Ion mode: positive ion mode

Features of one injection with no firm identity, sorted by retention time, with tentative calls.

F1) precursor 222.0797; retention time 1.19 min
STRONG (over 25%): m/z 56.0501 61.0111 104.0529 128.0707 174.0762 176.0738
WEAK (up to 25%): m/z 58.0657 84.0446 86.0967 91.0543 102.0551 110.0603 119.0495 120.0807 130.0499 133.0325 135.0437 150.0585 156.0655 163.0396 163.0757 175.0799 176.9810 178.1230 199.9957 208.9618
Fragments: 174.0762 C7H12NO4+, 104.0529 C4H10NS+. [M+H]+ of C8H15NO4S, probably N-lactoyl-Methionine, CSCCC(NC(=O)C(C)O)C(=O)O. Likely class: Carboxylic acids and derivatives.
Structure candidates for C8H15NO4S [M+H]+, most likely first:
- N-lactoyl-Methionine, CSCCC(NC(=O)C(C)O)C(=O)O (76%)
- none of these (24%)

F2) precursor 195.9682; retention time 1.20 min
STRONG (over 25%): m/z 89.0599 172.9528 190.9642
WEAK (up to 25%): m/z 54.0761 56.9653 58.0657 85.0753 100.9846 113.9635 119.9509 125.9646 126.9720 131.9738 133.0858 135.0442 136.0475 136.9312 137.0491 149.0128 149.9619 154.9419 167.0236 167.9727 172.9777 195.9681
Reads as inorganic or metal-containing ion.

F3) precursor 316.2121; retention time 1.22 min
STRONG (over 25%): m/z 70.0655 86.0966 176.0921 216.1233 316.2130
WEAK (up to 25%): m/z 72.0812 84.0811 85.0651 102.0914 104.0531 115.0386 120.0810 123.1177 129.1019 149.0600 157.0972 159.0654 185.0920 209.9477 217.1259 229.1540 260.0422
Fragment formulas: 216.1233 C10H18NO4+, 176.0921 C7H14NO4+, 86.0966 C5H12N+, 70.0655 C4H8N+. Tentatively COC(=O)CCC(=O)OCCN1C(C)(C)CC(O)CC1(C)C (C16H29NO5, [M+H]+).
Structure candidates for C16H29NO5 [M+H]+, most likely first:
- COC(=O)CCC(=O)OCCN1C(C)(C)CC(O)CC1(C)C (52%)
- C=C(CC(=O)OC)OOCCN1C(C)(C)CC(O)CC1(C)C (4%)
- none of these (44%)

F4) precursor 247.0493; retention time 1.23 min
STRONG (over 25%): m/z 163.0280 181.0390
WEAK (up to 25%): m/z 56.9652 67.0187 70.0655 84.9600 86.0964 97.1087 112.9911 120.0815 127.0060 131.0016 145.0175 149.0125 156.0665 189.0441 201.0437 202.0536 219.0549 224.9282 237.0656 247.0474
Reads as metal adduct ion.

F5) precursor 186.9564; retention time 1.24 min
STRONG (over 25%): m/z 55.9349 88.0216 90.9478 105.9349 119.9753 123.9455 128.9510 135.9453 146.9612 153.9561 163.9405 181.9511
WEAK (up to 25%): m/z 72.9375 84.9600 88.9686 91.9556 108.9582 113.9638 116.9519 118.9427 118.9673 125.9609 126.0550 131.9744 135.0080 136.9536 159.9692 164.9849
Reads as inorganic or metal-containing ion.

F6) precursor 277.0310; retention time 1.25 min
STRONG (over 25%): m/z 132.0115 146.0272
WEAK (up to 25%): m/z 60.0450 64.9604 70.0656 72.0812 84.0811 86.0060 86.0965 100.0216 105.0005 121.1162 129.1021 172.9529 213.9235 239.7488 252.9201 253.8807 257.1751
Likely formula C9H12N2O4S2 ([M+H]+, ion C9H13N2O4S2+). Likely class: Carboxylic acids and derivatives.
Structure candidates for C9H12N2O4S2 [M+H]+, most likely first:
- O=C(O)C1CSC(CC2NC(C(=O)O)CS2)=N1 (in silico) (7%)
- O=C(O)C1CSC(N2CCC(=S)C2C(=O)O)N1 (3%)
- none of these (90%)

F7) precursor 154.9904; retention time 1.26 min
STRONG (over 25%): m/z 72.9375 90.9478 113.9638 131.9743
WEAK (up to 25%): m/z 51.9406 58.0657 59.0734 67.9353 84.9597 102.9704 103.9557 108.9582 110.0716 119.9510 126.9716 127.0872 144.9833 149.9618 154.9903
Reads as inorganic or metal-containing ion.

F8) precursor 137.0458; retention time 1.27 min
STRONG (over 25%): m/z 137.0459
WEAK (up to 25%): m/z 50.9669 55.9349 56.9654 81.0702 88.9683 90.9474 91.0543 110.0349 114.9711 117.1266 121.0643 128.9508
Best ion formula, uncertain: C5H5N4O+. This spectrum alone may not be enough to confirm it.

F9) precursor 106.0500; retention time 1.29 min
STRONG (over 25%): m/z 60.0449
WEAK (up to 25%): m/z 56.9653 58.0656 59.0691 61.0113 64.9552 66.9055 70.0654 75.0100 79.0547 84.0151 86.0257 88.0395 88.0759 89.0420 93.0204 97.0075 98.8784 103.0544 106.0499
Tentatively SERINE, NC(CO)C(=O)O (C3H7NO3, [M+H]+). Likely class: Carboxylic acids and derivatives.
Structure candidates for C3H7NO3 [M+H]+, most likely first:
- SERINE, NC(CO)C(=O)O (57%)
- Isoserine, NCC(O)C(=O)O (5%)
- [(1S)-1-carboxyethyl]-oxidoazanium, CC([NH2+][O-])C(=O)O (4%)
- none of these (34%)

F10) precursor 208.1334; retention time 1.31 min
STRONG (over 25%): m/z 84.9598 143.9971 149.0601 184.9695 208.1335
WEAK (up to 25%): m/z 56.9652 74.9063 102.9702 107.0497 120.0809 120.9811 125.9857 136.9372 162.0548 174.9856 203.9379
Best ion formula, uncertain: C12H18NO2+. Some main peaks are unassigned, so the spectrum may be mixed.

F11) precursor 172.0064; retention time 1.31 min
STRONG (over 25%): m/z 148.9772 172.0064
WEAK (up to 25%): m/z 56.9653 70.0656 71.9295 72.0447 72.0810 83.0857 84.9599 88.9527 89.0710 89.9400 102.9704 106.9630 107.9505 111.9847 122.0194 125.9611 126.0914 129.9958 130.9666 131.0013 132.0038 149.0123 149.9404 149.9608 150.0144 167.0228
Reads as inorganic or metal-containing ion. A better scan would help confirm this.

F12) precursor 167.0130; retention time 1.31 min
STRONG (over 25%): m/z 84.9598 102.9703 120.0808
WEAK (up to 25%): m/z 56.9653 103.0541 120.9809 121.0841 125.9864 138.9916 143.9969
Probably not a sample metabolite as such: calcium adduct ion, CaC5H7N2O2+.

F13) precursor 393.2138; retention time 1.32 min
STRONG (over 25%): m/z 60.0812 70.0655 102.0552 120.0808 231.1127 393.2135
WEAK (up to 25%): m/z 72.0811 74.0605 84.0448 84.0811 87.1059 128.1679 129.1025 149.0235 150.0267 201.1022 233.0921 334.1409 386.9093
Formula candidates: C19H29N4O5+ (91% of fragment height). Losses from the precursor: C3H9N to 334.1409. Low-mass fragments fit 120.0808 C8H10N+, 102.0552 C4H8NO2+, 60.0812 C3H10N+. Possible markers: 120.0808 (phenylalanine immonium).

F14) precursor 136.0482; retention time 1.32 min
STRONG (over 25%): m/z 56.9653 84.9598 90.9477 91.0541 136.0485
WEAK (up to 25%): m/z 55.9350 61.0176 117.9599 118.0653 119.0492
Reads as inorganic or metal-containing ion. A better scan would help confirm this.

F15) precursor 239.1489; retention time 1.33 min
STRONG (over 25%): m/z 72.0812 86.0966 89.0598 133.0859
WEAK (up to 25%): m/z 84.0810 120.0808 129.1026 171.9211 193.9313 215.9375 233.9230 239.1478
Low-mass fragments fit 133.0859 C6H13O3+, 89.0598 C4H9O2+, 72.0812 C4H10N+. Possible markers: 133.0859 (polyethylene glycol unit), 89.0598 (polyethylene glycol unit).
